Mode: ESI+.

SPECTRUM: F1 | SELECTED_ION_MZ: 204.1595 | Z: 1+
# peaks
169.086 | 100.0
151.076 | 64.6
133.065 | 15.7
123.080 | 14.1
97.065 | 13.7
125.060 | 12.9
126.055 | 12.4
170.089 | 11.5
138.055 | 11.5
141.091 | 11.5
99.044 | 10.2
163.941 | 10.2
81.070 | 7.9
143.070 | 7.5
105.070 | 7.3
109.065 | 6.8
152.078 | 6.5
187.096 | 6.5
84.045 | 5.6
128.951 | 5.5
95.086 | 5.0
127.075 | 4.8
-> Ion formula probably C10H22NO3+. Much of the strong signal is not assigned to this ion. RT = 78 s

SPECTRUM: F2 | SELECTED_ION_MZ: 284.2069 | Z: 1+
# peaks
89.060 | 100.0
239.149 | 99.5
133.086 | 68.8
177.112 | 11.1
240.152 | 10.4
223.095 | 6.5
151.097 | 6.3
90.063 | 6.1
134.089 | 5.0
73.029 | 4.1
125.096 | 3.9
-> Tentatively 3,6,9,12,15-Pentaoxaheptadecan-1-ol, CCOCCOCCOCCOCCOCCO (C12H26O6, [M+NH4]+). (p = 0.55). RT = 60 s.
Candidates for C12H26O6 [M+NH4]+, with the chance of each: 3,6,9,12,15-Pentaoxaheptadecan-1-ol, CCOCCOCCOCCOCCOCCO: 0.55; something else: 0.45
Assigned peaks: 239.149: C10H23O6+ (C2H7N lost); 151.097: C6H15O4+ (C6H15NO2 lost); 133.086: C6H13O3+ (C6H17NO3 lost); 89.060: C4H9O2+ (C8H21NO4 lost); 73.029: C3H5O2+

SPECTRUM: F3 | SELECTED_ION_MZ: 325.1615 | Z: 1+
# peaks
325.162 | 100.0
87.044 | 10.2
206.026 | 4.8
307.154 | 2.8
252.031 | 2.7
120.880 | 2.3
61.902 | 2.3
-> Ion formula probably C15H26NaO6+. This scan alone may not settle the call. RT = 78 s

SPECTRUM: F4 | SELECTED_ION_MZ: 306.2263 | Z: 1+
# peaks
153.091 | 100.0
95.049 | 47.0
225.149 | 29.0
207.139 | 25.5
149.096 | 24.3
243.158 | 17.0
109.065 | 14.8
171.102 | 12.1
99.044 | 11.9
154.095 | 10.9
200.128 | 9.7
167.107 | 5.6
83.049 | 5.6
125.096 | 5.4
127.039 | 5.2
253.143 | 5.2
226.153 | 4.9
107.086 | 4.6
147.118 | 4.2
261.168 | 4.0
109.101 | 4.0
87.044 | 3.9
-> Ion formula probably C15H32NO5+. (p = 0.69). RT = 86 s.
Assigned peaks: 261.168: C13H25O5+ (C2H7N lost); 243.158: C13H23O4+ (C2H9NO lost); 225.149: C13H21O3+ (C2H11NO2 lost); 207.139: C13H19O2+ (C2H13NO3 lost); 167.107: C10H15O2+ (C5H17NO3 lost); 153.091: C9H13O2+ (C6H19NO3 lost); 149.096: C10H13O+ (C5H19NO4 lost); 147.118: C11H15+ (C4H17NO5 lost); 127.039: C6H7O3+ (C9H25NO2 lost); 125.096: C8H13O+ (C7H19NO4 lost); 109.065: C7H9O+ (C8H23NO4 lost); 107.086: C8H11+ (C7H21NO5 lost); 99.044: C5H7O2+; 95.049: C6H7O+; 83.049: C5H7O+

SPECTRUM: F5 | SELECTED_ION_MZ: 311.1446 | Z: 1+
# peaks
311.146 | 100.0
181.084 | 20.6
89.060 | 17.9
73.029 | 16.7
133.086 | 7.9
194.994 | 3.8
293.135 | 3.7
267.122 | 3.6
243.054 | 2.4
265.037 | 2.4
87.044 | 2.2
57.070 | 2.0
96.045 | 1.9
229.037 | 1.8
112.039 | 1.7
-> Ion formula probably C14H24NaO6+. This scan alone may not settle the call. (p = 0.56). RT = 79 s.
Assigned peaks: 311.146: precursor; 293.135: C14H22NaO5+ (H2O lost); 181.084: C8H14NaO3+ (C6H10O3 lost); 133.086: C6H13O3+ (C8H11NaO3 lost); 89.060: C4H9O2+; 87.044: C4H7O2+; 73.029: C3H5O2+; 57.070: C4H9+

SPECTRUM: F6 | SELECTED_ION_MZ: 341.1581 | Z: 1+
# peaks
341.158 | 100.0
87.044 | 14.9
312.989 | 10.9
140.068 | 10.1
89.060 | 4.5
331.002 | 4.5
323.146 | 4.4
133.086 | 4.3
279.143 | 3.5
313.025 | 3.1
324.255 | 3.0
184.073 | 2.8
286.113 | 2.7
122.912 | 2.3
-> Fragments with one fitting formula: 89.060 C4H9O2+, 87.044 C4H7O2+. Commonly read as 89.060 (polyethylene glycol unit), though other structures fit. No formula scored well. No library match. RT = 83 s

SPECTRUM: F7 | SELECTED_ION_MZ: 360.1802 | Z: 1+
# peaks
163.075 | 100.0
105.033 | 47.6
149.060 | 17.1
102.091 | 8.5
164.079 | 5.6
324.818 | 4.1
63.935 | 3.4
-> Tentatively Di(propylene glycol) dibenzoate, CC(COCC(C)OC(=O)c1ccccc1)OC(=O)c1ccccc1 (C20H22O5, [M+NH4]+). Likely class: Benzene and substituted derivatives. (p = 0.62). RT = 77 s.
Candidates for C20H22O5 [M+NH4]+, with the chance of each: Di(propylene glycol) dibenzoate, CC(COCC(C)OC(=O)c1ccccc1)OC(=O)c1ccccc1: 0.62; 2-(2-benzoyloxypropoxy)propyl benzoate, CC(COC(=O)c1ccccc1)OCC(C)OC(=O)c1ccccc1: 0.14; 2-(1-benzoyloxypropan-2-yloxy)propyl benzoate, CC(COC(=O)c1ccccc1)OC(C)COC(=O)c1ccccc1: 0.06; 3-(3-benzoyloxypropoxy)propyl benzoate, O=C(OCCCOCCCOC(=O)c1ccccc1)c1ccccc1: 0.04; something else: 0.14
Assigned peaks: 163.075: C10H11O2+ (C10H15NO3 lost); 149.060: C9H9O2+; 105.033: C7H5O+

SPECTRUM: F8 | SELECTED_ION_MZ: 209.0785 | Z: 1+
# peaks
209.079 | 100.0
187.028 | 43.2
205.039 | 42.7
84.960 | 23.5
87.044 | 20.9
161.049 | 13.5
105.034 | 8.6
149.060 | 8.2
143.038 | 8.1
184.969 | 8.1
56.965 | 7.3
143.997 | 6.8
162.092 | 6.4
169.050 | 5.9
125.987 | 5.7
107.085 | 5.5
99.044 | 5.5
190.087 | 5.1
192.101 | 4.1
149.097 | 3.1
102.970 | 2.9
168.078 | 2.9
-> Ion formula probably C9H14NaO4+. RT = 59 s

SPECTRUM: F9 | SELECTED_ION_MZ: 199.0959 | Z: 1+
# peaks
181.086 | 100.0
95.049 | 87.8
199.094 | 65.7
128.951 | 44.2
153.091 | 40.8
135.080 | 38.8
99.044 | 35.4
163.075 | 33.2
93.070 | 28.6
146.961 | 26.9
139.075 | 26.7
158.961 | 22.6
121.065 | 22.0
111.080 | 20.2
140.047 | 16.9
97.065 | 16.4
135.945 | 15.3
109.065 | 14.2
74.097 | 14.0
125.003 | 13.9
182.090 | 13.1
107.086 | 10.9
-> Losses from the precursor: H2O to 181.086, 2 H2O to 163.075, CH2O2 to 153.091, CH2O2 + H2O to 135.080. Fragments with one fitting formula: 107.086 C8H11+, 93.070 C7H9+. No formula scored well. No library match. RT = 85 s

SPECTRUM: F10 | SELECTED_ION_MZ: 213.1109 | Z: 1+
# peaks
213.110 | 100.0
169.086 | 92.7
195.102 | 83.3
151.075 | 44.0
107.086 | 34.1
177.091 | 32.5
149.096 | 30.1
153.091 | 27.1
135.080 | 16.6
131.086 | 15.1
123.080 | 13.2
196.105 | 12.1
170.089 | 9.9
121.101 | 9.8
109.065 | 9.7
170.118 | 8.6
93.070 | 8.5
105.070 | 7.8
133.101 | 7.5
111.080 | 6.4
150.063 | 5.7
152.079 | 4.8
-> Losses from the precursor: H2O to 195.102, 2 H2O to 177.091, C2H4O2 to 153.091. Candidate ion formulas, none certain: C11H17O4+, score 0.87. Assuming C11H17O4+: fragments: 195.102 C11H15O3+, 177.091 C11H13O2+, 169.086 C9H13O3+, 153.091 C9H13O2+, 151.075 C9H11O2+, 149.096 C10H13O+, 135.080 C9H11O+, 133.101 C10H13+, 131.086 C10H11+, 123.080 C8H11O+, 121.101 C9H13+, 111.080 C7H11O+, 109.065 C7H9O+, 107.086 C8H11+, 105.070 C8H9+, 93.070 C7H9+. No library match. RT = 84 s

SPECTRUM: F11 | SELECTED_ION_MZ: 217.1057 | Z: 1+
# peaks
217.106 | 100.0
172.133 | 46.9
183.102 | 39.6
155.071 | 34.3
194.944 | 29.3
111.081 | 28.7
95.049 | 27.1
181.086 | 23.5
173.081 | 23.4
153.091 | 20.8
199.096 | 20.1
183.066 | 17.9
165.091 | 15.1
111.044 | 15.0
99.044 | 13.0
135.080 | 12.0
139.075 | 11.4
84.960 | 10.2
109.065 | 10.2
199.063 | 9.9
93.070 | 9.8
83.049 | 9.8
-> Ion formula probably C10H17O5+. This scan alone may not settle the call. (p = 0.67). RT = 65 s.
Assigned peaks: 217.106: precursor; 199.096: C10H15O4+ (H2O lost); 183.066: C9H11O4+ (CH6O lost); 181.086: C10H13O3+ (2 H2O lost); 173.081: C8H13O4+ (C2H4O lost); 155.071: C8H11O3+ (C2H6O2 lost); 153.091: C9H13O2+ (CH2O2 + H2O lost); 139.075: C8H11O2+ (C2H6O3 lost); 135.080: C9H11O+ (CH6O4 lost); 111.081: C7H11O+ (C3H6O4 lost); 111.044: C6H7O2+ (C4H10O3 lost); 109.065: C7H9O+ (C3H8O4 lost); 99.044: C5H7O2+ (C5H10O3 lost); 95.049: C6H7O+ (C4H10O4 lost); 93.070: C7H9+ (C3H8O5 lost); 83.049: C5H7O+ (C5H10O4 lost)

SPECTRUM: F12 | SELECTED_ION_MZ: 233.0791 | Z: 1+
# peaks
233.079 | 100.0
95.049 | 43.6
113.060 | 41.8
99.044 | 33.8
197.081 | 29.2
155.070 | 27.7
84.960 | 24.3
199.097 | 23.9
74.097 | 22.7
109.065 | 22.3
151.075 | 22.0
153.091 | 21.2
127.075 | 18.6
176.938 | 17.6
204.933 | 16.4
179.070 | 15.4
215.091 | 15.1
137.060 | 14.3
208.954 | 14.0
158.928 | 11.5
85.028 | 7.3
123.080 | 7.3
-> C11H14NaO4+; most likely C11H14O4 as [M+Na]+. No structure assigned. (p = 0.74). RT = 76 s.
Assigned peaks: 233.079: precursor; 197.081: C10H13O4+ (CHNa lost); 179.070: C10H11O3+ (CH3NaO lost); 155.070: C8H11O3+ (C3H3NaO lost); 153.091: C9H13O2+ (C2HNaO2 lost); 151.075: C9H11O2+ (C2H3NaO2 lost); 137.060: C8H9O2+ (C3H5NaO2 lost); 127.075: C7H11O2+ (C4H3NaO2 lost); 123.080: C8H11O+ (C3H3NaO3 lost); 113.060: C6H9O2+ (C5H5NaO2 lost); 109.065: C7H9O+ (C4H5NaO3 lost); 99.044: C5H7O2+ (C6H7NaO2 lost); 95.049: C6H7O+ (C5H7NaO3 lost); 85.028: C4H5O2+ (C7H9NaO2 lost)

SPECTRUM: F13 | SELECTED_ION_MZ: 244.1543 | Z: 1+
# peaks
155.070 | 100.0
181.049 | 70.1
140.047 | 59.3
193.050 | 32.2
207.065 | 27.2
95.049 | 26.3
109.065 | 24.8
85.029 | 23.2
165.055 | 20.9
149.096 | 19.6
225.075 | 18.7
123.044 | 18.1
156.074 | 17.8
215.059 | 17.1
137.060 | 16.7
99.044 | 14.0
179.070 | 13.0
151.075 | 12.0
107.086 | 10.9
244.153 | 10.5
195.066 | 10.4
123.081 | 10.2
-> C12H22NO4+; most likely C12H18O4 as [M+NH4]+. No structure assigned. (p = 0.77). RT = 84 s.
Assigned peaks: 244.153: precursor; 155.070: C8H11O3+ (C4H11NO lost); 151.075: C9H11O2+ (C3H11NO2 lost); 149.096: C10H13O+ (C2H9NO3 lost); 140.047: C7H8O3+•; 123.081: C8H11O+ (C4H11NO3 lost); 123.044: C7H7O2+ (C5H15NO2 lost); 109.065: C7H9O+ (C5H13NO3 lost); 107.086: C8H11+ (C4H11NO4 lost); 99.044: C5H7O2+ (C7H15NO2 lost); 95.049: C6H7O+ (C6H15NO3 lost); 85.029: C4H5O2+ (C8H17NO2 lost)

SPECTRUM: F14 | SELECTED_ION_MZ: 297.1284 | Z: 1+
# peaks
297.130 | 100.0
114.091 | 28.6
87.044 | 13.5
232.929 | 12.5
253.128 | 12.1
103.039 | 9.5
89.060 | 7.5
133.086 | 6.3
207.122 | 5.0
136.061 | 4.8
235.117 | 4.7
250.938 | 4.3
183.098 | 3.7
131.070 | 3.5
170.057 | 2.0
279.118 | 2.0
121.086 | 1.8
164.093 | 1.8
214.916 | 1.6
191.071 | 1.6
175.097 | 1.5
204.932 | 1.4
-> Fragments with one fitting formula: 121.086 C5H13O3+, 103.039 C4H7O3+, 89.060 C4H9O2+, 87.044 C4H7O2+. Commonly read as 89.060 (polyethylene glycol unit), though other structures fit. No formula scored well. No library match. RT = 67 s

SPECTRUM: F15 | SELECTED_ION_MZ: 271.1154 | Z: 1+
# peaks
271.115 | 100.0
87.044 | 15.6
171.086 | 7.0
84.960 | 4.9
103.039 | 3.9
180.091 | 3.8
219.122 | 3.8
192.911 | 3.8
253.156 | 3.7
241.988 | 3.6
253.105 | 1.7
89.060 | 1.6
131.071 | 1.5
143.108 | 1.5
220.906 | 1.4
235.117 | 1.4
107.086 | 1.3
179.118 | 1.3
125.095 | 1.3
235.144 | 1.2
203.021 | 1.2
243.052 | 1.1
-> Ion formula probably C11H20NaO6+. This scan alone may not settle the call. RT = 59 s

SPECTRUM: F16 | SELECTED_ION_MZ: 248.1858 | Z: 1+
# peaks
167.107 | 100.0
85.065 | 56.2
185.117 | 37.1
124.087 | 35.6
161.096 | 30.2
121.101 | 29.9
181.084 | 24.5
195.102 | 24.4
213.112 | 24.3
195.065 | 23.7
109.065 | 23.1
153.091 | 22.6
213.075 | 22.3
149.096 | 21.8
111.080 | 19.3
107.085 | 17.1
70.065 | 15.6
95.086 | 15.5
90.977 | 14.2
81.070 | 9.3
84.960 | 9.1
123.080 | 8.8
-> C12H26NO4+; most likely C12H22O4 as [M+NH4]+. No structure assigned. (p = 0.80). RT = 75 s.
Assigned peaks: 185.117: C10H17O3+ (C2H9NO lost); 167.107: C10H15O2+ (C2H11NO2 lost); 153.091: C9H13O2+ (C3H13NO2 lost); 149.096: C10H13O+ (C2H13NO3 lost); 123.080: C8H11O+ (C4H15NO3 lost); 121.101: C9H13+ (C3H13NO4 lost); 111.080: C7H11O+ (C5H15NO3 lost); 109.065: C7H9O+ (C5H17NO3 lost); 107.085: C8H11+ (C4H15NO4 lost); 95.086: C7H11+ (C5H15NO4 lost); 85.065: C5H9O+ (C7H17NO3 lost); 81.070: C6H9+ (C6H17NO4 lost)

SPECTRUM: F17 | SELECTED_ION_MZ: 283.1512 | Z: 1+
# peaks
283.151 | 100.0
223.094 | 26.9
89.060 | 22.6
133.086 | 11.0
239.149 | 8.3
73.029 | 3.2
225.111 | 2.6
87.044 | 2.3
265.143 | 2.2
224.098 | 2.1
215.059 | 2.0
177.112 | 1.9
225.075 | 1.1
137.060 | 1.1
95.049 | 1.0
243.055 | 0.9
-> Ion formula probably C13H24NaO5+. This scan alone may not settle the call. (p = 0.85). RT = 82 s.
Assigned peaks: 283.151: precursor; 225.075: C9H14NaO5+ (C4H10 lost); 223.094: C10H16NaO4+ (C3H8O lost); 177.112: C8H17O4+ (C5H7NaO lost); 133.086: C6H13O3+ (C7H11NaO2 lost); 89.060: C4H9O2+ (C9H15NaO3 lost); 87.044: C4H7O2+ (C9H17NaO3 lost); 73.029: C3H5O2+

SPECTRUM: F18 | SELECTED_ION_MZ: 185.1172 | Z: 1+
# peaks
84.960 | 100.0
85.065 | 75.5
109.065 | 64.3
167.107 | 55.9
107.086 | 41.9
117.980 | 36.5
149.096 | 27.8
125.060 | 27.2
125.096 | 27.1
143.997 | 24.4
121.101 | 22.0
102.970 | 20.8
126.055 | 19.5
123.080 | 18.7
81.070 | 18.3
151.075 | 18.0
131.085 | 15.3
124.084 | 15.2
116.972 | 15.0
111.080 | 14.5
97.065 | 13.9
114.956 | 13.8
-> C10H17O3+; most likely C10H16O3 as [M+H]+. No structure assigned. (p = 0.83). RT = 81 s.
Assigned peaks: 167.107: C10H15O2+ (H2O lost); 151.075: C9H11O2+ (CH6O lost); 149.096: C10H13O+ (2 H2O lost); 131.085: C10H11+ (3 H2O lost); 125.096: C8H13O+ (C2H4O2 lost); 125.060: C7H9O2+ (C3H8O lost); 123.080: C8H11O+ (C2H6O2 lost); 121.101: C9H13+ (CH2O2 + H2O lost); 111.080: C7H11O+ (C3H6O2 lost); 109.065: C7H9O+ (C3H8O2 lost); 107.086: C8H11+ (C2H6O3 lost); 97.065: C6H9O+ (C4H8O2 lost); 85.065: C5H9O+ (C5H8O2 lost); 81.070: C6H9+ (C4H8O3 lost)

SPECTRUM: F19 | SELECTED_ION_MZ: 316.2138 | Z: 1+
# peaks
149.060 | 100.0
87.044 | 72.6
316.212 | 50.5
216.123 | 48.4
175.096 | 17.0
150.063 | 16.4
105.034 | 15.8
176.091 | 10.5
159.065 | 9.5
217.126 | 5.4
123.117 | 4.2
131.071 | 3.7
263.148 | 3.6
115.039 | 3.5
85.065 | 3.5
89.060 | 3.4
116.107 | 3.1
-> C16H30NO5+; most likely C16H29NO5 as [M+H]+. No structure assigned. This scan alone may not settle the call. (p = 0.80). RT = 88 s.
Candidates for C16H29NO5 [M+H]+, with the chance of each: COC(=O)CCC(=O)OCCN1C(C)(C)CC(O)CC1(C)C: 0.35; C=C(CC(=O)OC)OOCCN1C(C)(C)CC(O)CC1(C)C: 0.04; something else: 0.61
Assigned peaks: 316.212: precursor; 216.123: C10H18NO4+ (C6H12O lost); 176.091: C7H14NO4+ (C9H16O lost); 175.096: C8H15O4+ (C8H15NO lost); 159.065: C7H11O4+ (C9H19NO lost); 149.060: C9H9O2+ (C7H21NO3 lost); 123.117: C9H15+ (C7H15NO5 lost); 105.034: C7H5O+; 87.044: C4H7O2+

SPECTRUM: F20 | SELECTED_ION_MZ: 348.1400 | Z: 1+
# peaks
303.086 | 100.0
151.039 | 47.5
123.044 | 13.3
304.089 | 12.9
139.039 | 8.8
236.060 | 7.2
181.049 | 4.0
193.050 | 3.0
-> Ion formula probably C16H23NNaO6+. Another ion of the same compound would help confirm this. (p = 0.62). RT = 77 s.
Assigned peaks: 303.086: C14H16NaO6+ (C2H7N lost); 151.039: C8H7O3+ (C8H16NNaO3 lost); 139.039: C7H7O3+; 123.044: C7H7O2+

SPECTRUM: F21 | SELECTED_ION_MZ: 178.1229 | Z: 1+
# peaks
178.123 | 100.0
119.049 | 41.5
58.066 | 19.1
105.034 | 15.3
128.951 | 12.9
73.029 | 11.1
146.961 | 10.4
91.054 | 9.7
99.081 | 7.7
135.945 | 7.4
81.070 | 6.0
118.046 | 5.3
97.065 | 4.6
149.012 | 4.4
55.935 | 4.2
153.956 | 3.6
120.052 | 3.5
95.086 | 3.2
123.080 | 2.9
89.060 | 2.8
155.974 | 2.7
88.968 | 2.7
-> C11H16NO+; most likely C11H16NO as [M]+. No structure assigned. (p = 0.80). RT = 64 s.
Candidates for C11H16NO [M]+, with the chance of each: trimethyl(phenacyl)azanium, C[N+](C)(C)CC(=O)c1ccccc1: 0.50; something else: 0.50
Assigned peaks: 178.123: precursor; 123.080: C8H11O+ (C3H5N lost); 119.049: C8H7O+ (C3H9N lost); 105.034: C7H5O+ (C4H11N lost); 99.081: C6H11O+ (C5H5N lost); 97.065: C6H9O+ (C5H7N lost); 95.086: C7H11+ (C4H5NO lost); 91.054: C7H7+ (C4H9NO lost); 81.070: C6H9+ (C5H7NO lost); 58.066: C3H8N+ (C8H8O lost)

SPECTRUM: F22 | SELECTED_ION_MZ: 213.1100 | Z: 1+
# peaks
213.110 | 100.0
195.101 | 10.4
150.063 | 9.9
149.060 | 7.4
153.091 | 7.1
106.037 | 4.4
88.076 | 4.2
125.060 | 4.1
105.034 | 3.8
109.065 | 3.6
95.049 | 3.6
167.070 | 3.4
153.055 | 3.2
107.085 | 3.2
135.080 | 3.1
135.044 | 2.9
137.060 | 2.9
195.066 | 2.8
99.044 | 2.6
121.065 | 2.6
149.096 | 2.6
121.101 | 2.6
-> Ion formula probably C9H18NaO4+. This spectrum alone may not be enough to confirm it. (p = 0.66). RT = 73 s.
Assigned peaks: 213.110: precursor; 195.101: C9H16NaO3+ (H2O lost); 153.091: C9H13O2+ (H5NaO2 lost); 135.080: C9H11O+ (H7NaO3 lost); 125.060: C7H9O2+ (C2H9NaO2 lost); 121.101: C9H13+ (H5NaO4 lost); 121.065: C8H9O+ (CH9NaO3 lost); 109.065: C7H9O+ (C2H9NaO3 lost); 107.085: C8H11+ (CH7NaO4 lost); 99.044: C5H7O2+ (C4H11NaO2 lost); 95.049: C6H7O+ (C3H11NaO3 lost)

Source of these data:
Organism or sample type: Homo sapiens
MS platform: Q Exactive
Sample metadata: material: oral cavity swab; method: C18 reverse phase, positive ESI, Q Exactive; time: day 5; extract: ethanol-water (9:1)
Accession: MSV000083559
